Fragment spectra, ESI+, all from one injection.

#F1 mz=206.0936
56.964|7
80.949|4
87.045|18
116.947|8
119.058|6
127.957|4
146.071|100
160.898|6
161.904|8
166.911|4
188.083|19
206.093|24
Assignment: Ion formula probably C10H12N3O2+. (p = 0.61). RT = 4.0 min.
Annotated peaks: 87.045 C4H7O2+ | 146.071 C8H8N3+ (loss of C2H4O2) | 188.083 C10H10N3O+ (loss of H2O) | 206.093 precursor

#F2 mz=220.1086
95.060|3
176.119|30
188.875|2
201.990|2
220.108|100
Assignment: Ion formula probably C11H14N3O2+. The call may need more than this one scan. (p = 0.81). RT = 4.0 min.
Annotated peaks: 95.060 C5H7N2+ | 176.119 C10H14N3+ (loss of CO2) | 220.108 precursor

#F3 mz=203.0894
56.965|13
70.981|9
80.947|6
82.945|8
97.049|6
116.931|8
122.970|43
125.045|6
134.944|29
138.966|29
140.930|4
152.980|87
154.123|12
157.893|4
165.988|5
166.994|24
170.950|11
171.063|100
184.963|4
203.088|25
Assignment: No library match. Formula: undetermined. Losses from the precursor: CH4O to 171.063. RT = 4.1 min

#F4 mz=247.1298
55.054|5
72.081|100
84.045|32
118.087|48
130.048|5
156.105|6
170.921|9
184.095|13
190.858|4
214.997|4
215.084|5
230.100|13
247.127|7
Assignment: C10H19N2O5+; most likely C10H18N2O5 as [M+H]+. No structure assigned. Class: Carboxylic acids and derivatives. A better scan would help confirm this. (p = 0.88). RT = 4.1 min.
Ranked candidates for C10H18N2O5 [M+H]+: gamma-glutamylvaline, CC(C)C(NC(=O)CCC(N)C(=O)O)C(=O)O 0.30 | 2-amino-5-[[(1S)-1-carboxybutyl]amino]-5-oxopentanoic acid, CCCC(NC(=O)CCC(N)C(=O)O)C(=O)O 0.28 | other 0.42
Annotated peaks: 55.054 C4H7+ | 72.081 C4H10N+ | 84.045 C4H6NO+ | 118.087 C5H12NO2+ | 247.127 precursor

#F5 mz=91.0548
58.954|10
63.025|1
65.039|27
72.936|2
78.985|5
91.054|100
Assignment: Ion formula probably C7H7+. Possibly formed in the source. (p = 0.83). RT = 4.2 min.
Annotated peaks: 65.039 C5H5+ (loss of C2H2) | 91.054 precursor

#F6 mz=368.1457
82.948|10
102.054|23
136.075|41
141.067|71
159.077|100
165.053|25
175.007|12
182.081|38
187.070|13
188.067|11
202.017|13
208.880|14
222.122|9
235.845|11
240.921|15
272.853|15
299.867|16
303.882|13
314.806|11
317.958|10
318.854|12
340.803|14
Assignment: C16H22N3O7+; most likely C16H21N3O7 as [M+H]+. No structure assigned. Class: Carboxylic acids and derivatives. (p = 0.88). RT = 4.3 min.
Ranked candidates for C16H21N3O7 [M+H]+: Gly-Glu-Tyr, NCC(=O)NC(CCC(=O)O)C(=O)NC(Cc1ccc(O)cc1)C(=O)O 0.38 | Asp-Ala-Tyr, CC(NC(=O)C(N)CC(=O)O)C(=O)NC(Cc1ccc(O)cc1)C(=O)O 0.14 | Glu-Gly-Tyr, NC(CCC(=O)O)C(=O)NCC(=O)NC(Cc1ccc(O)cc1)C(=O)O 0.08 | Ala-Asp-Tyr, CC(N)C(=O)NC(CC(=O)O)C(=O)NC(Cc1ccc(O)cc1)C(=O)O 0.06 | other 0.34
Annotated peaks: 136.075 C8H10NO+ | 141.067 C6H9N2O2+ | 159.077 C6H11N2O3+ | 165.053 C7H7N3O2+• | 182.081 C9H12NO3+ | 188.067 C6H10N3O4+

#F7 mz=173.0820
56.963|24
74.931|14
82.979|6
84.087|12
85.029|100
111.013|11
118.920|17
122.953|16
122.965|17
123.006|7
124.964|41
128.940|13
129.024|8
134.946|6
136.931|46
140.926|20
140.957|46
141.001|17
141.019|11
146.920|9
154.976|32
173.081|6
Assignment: Ion formula probably C8H13O4+. A better scan would help confirm this. Some main peaks are unassigned, so the spectrum may be mixed. RT = 4.3 min

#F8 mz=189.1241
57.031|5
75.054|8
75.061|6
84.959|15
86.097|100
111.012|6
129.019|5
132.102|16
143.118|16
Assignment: Ion formula probably C8H17N2O3+. The call may need more than this one scan. (p = 0.77). RT = 4.4 min.
Ranked candidates for C8H16N2O3 [M+H]+: Gly-Ile, CCC(C)C(NC(=O)CN)C(=O)O 0.10 | Gly-Leu, CC(C)CC(NC(=O)CN)C(=O)O 0.05 | other 0.85
Annotated peaks: 86.097 C5H12N+ | 132.102 C6H14NO2+ (loss of C2H3NO) | 143.118 C7H15N2O+ (loss of CH2O2)

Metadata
Species: Mus musculus
MS platform: 6545 Q-TOF LC/MS
Study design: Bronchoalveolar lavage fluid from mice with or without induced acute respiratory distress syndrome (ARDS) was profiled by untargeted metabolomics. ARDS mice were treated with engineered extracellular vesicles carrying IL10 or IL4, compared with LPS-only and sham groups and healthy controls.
Latitude and longitude as deposited: 40.00 N, 83.02 W
Extract: chloroform-methanol-water (1:3:1)
Treatment: untreated
Material: bronchoalveolar lavage fluid
Health: healthy
Title: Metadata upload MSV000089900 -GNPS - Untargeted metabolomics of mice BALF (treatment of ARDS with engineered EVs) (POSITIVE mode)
